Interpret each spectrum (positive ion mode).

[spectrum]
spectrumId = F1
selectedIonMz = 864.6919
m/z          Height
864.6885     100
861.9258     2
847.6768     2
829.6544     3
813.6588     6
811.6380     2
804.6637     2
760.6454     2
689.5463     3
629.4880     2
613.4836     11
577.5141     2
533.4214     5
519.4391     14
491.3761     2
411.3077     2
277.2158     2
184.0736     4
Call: Precursor loses H2O + NH3 to 829.6544. No confident formula. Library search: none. Observed at 459 s.

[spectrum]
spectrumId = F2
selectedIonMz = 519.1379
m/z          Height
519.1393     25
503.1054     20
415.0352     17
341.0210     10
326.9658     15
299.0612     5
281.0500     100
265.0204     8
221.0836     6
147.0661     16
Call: Reads as siloxane background ion. Observed at 518 s.

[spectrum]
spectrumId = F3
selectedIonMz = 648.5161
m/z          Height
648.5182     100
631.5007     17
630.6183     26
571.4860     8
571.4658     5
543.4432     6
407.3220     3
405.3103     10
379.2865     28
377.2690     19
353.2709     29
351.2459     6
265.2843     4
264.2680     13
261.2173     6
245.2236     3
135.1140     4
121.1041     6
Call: No confident formula. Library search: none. Observed at 436 s.

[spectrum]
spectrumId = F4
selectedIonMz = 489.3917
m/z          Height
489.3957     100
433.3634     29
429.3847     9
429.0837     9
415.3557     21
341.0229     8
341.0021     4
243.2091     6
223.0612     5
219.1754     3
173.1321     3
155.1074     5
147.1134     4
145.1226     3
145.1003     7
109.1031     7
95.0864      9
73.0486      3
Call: Low-mass fragments fit 155.1074 C9H15O2+, 95.0864 C7H11+. No confident formula. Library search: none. Observed at 460 s.

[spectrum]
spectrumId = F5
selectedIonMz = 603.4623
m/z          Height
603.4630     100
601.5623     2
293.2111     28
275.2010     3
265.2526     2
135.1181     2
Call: Tentative formulas, best first: C37H63O6+ (score 0.55, explains 63%). If right, neutral C37H62O6, [M+H]+. If C37H63O6+: main product ions: 293.2111 C18H29O3+, 275.2010 C18H27O2+, 265.2526 C18H33O+, 135.1181 C10H15+. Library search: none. Observed at 519 s.

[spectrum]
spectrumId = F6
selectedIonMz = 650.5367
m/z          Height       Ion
650.5351     100          C39H72NO6+ (precursor)
633.5109     10           C39H69O6+ (NH3 lost)
573.4868     44           C37H65O4+ (C2H7NO2 lost)
545.4587     8            C35H61O4+ (C4H11NO2 lost)
407.3163     7            C25H43O4+
379.2846     77           C23H39O4+
353.2693     54           C21H37O4+
263.2366     6            C18H31O+
Call: Tentative composition C39H72NO6+. Observed at 453 s.

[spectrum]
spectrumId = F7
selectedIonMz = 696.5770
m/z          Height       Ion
696.5746     94           C41H78NO7+ (precursor)
581.5328     5            C40H69O2+ (CH9NO5 lost)
577.5083     18
576.5085     4
575.5018     100          C37H67O4+ (C4H11NO3 lost)
549.4867     13           C35H65O4+ (C6H13NO3 lost)
451.3421     7            C27H47O5+
425.3278     8            C25H45O5+
423.3054     21
422.2959     6
405.3005     7
399.3157     6
397.2989     7
381.3006     24           C23H41O4+
337.2737     5            C21H37O3+
313.2719     7            C19H37O3+
143.0724     5
Call: Tentative composition C41H78NO7+. Observed at 454 s.

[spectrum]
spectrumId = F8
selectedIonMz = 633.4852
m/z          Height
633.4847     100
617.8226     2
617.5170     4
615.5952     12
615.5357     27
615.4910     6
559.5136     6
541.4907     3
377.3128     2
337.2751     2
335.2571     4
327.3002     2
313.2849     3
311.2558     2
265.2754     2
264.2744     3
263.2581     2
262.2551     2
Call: Tentative composition C37H70KO5+. This ion alone may not settle the call. Observed at 479 s.

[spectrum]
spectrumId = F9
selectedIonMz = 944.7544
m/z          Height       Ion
944.7503     100          C57H102NO9+ (precursor)
927.7308     8            C57H99O9+ (NH3 lost)
926.7325     3
909.7191     25           C57H97O8+ (H2O + NH3 lost)
893.7229     26
891.7078     6            C57H95O7+ (2 H2O + NH3 lost)
875.7065     3
645.4689     4            C39H65O7+
631.4929     2            C39H67O6+
629.4783     5            C39H65O6+
627.4625     15           C39H63O6+
617.5130     3            C39H69O5+
615.4991     32           C39H67O5+
611.4673     13           C39H63O5+
601.5176     4            C39H69O4+
599.5026     8            C39H67O4+
575.5045     2            C37H67O4+
277.2170     10           C18H29O2+
Call: Tentative composition C57H102NO9+. Observed at 470 s.

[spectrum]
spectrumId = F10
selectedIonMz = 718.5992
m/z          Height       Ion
718.5964     100          C44H80NO6+ (precursor)
701.5766     13           C44H77O6+ (NH3 lost)
641.5422     3            C41H71NO4+•
613.5184     5            C40H69O4+ (C4H11NO2 lost)
599.5032     10           C39H67O4+ (C5H13NO2 lost)
585.4958     3
577.5176     14           C37H69O4+ (C7H11NO2 lost)
459.3404     4
433.3389     4
431.3140     3            C27H43O4+
423.3457     9            C26H47O4+
421.3302     24           C26H45O4+
407.3331     3
407.3174     6            C25H43O4+
369.2973     4
339.2880     5            C21H39O3+
282.2801     5            C18H36NO+
184.0722     7            C9H12O4+•
Call: Tentative composition C44H80NO6+. Observed at 510 s.

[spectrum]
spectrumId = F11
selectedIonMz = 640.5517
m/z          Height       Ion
640.5502     93           C38H74NO6+ (precursor)
622.6104     21
605.5402     100          C38H71NO4+•
603.6169     7
563.5044     16           C36H67O4+ (C2H7NO2 lost)
535.4703     22           C34H63O4+ (C4H11NO2 lost)
409.3286     7
395.3164     6            C24H43O4+
383.3165     9            C23H43O4+
381.2998     29           C23H41O4+
369.3027     15           C22H41O4+
367.2859     19           C22H39O4+
355.2850     11           C21H39O4+
342.3085     8
341.3071     6            C21H41O3+
341.2678     22           C20H37O4+
339.2878     10           C21H39O3+
264.2686     6            C18H34N+
Call: Tentative composition C38H74NO6+. Observed at 491 s.

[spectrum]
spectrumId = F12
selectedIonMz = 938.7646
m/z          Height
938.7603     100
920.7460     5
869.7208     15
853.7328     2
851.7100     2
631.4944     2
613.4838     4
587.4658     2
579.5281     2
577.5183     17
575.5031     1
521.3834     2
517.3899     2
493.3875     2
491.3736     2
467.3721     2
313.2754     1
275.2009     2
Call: Tentative composition C55H104NO10+. This ion alone may not settle the call. Observed at 497 s.

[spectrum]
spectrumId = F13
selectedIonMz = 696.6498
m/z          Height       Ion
696.6483     100          C43H86NO5+ (precursor)
678.5497     2
599.5038     18
581.5421     7
577.5504     3
577.5187     21
563.5000     18
437.3275     4
423.3132     9
397.3174     3
397.2940     11
379.2831     30           C23H39O4+
311.2945     44           C20H39O2+
263.2383     7            C18H31O+
161.1362     2
151.1462     2
135.1160     2            C10H15+
Call: Tentative composition C43H86NO5+. Observed at 464 s.

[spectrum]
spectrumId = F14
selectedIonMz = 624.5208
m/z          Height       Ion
624.5214     100          C37H70NO6+ (precursor)
607.4913     5            C37H67O6+ (NH3 lost)
547.4716     16           C35H63O4+ (C2H7NO2 lost)
519.4404     43           C33H59O4+ (C4H11NO2 lost)
409.3303     6            C25H45O4+
407.3149     43           C25H43O4+
381.3011     3            C23H41O4+
379.2840     31           C23H39O4+
355.2864     6            C21H39O4+
353.2695     6            C21H37O4+
327.2536     51           C19H35O4+
325.2377     4            C19H33O4+
263.2373     6            C18H31O+
Call: Ion C37H70NO6+, likely [M+NH4]+ of C37H66O6; structure open. Likely class: Glycerolipids. Observed at 453 s.

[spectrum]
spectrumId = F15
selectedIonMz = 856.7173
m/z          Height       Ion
856.7096     100          C50H99NO7P+ (precursor)
849.7067     2
839.6777     7
838.7111     16           C50H97NO6P+ (H2O lost)
676.6614     5            C44H86NO3+ (C6H13O4P lost)
658.6505     4            C44H84NO2+ (C6H15O5P lost)
614.4841     4
613.4839     2
611.4736     2
601.5200     4
599.5094     2
574.4247     2            C31H61NO6P+
573.4850     2
562.4829     2            C35H64NO4+
559.4368     3
557.4246     2
195.0360     7
184.0738     6            C5H15NO4P+
Call: Tentative composition C50H99NO7P+. A better scan would help confirm this. Observed at 520 s.

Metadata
Source: Rattus norvegicus
Study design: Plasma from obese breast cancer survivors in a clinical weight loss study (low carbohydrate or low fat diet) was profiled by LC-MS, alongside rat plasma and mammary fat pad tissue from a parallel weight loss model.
Run details: method: QTOF positive mode; material: mammary gland fat pad
Study: Metabolomics Workbench ST000661 - GNPS - CHOICE clinical weight loss study
MassIVE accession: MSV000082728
